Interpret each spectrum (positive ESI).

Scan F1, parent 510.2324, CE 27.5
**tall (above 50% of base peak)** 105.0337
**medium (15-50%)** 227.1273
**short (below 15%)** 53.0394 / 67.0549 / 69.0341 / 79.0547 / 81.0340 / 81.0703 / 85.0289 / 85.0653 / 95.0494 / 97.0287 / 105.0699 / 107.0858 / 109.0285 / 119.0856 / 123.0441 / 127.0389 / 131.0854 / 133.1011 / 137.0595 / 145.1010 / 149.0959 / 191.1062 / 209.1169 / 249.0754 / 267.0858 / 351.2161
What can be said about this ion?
Ion formula probably C25H36NO10+. Estimated probability 0.83.
Chance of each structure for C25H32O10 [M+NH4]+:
- 0.10 COC1CC2(C)CC(=O)C3CC2(OC2OC(CO)C(O)C(O)C2O)C13COC(=O)c1ccccc1
- 0.90 other

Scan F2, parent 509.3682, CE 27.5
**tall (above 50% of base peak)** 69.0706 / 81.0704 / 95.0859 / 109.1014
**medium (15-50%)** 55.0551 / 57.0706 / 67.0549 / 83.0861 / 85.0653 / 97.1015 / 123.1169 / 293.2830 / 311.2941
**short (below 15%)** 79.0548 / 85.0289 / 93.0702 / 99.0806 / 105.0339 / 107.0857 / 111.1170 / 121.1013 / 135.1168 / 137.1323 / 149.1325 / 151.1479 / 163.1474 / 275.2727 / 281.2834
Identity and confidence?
Ion formula probably C26H53O9+. Estimated probability 0.58.

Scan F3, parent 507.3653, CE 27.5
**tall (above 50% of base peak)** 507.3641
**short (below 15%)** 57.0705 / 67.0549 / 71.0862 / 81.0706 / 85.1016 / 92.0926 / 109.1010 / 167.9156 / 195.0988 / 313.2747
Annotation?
Ion formula probably C28H52NaO6+. Estimated probability 0.63.

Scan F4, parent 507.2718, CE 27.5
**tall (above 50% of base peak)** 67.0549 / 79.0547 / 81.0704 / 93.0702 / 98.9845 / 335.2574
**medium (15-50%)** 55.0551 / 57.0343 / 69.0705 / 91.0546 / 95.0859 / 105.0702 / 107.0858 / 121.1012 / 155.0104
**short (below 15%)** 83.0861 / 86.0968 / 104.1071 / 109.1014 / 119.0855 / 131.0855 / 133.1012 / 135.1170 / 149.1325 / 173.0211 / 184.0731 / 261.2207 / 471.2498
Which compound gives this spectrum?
Likely the lipid LPG 18:3 (C24H43O9P, [M+H]+). Estimated probability 0.89.

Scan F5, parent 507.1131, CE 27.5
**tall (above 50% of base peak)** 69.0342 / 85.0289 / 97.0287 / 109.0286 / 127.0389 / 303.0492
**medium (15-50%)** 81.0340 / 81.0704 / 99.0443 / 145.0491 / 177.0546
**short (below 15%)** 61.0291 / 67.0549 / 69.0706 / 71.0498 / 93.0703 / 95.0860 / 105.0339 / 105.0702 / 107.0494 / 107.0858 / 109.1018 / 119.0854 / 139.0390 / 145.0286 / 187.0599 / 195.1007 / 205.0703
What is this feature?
[M+H]+ of C23H22O13; a weak lead is CC(=O)OC1C(Oc2c(-c3ccc(O)c(O)c3)oc3cc(O)cc(O)c3c2=O)OC(CO)C(O)C1O or something close to it. Likely class: Flavonoids. Estimated probability 0.51.

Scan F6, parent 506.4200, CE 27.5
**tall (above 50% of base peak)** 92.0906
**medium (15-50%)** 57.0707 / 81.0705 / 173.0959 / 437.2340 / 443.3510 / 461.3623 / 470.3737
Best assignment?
Mass differences fit C2H7N to 461.3623. Small ions: 81.0705 C6H9+.

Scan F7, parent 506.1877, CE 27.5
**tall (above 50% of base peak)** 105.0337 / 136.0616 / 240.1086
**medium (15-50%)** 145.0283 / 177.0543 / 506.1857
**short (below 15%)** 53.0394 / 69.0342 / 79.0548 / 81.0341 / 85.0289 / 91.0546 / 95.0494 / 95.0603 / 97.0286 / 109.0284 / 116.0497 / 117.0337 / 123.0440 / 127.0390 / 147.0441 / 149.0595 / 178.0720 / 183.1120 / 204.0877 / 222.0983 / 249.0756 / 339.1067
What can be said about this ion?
Small ions: 136.0616 C5H6N5+, 95.0494 C6H7O+, 85.0289 C4H5O2+, 81.0341 C5H5O+, 69.0342 C4H5O+. Often a marker: 136.0616 (protonated adenine); isomers are possible. Candidate ion formulas, none certain: C22H28N5O9+ 0.09.

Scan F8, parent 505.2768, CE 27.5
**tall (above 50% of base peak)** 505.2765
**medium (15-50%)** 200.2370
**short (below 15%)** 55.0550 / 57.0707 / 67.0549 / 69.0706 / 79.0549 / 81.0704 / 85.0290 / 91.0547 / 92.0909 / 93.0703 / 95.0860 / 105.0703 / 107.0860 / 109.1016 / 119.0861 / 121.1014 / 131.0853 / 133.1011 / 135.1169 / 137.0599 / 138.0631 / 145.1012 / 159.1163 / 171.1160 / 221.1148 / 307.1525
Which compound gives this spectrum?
Ion formula probably C26H42NaO8+. Estimated probability 0.59.

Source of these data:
Study organism: Prunus persica
Acquired on: Q Exactive
Study: Reference metabolome of Prunus persica, several tissues, redundant spectra removed
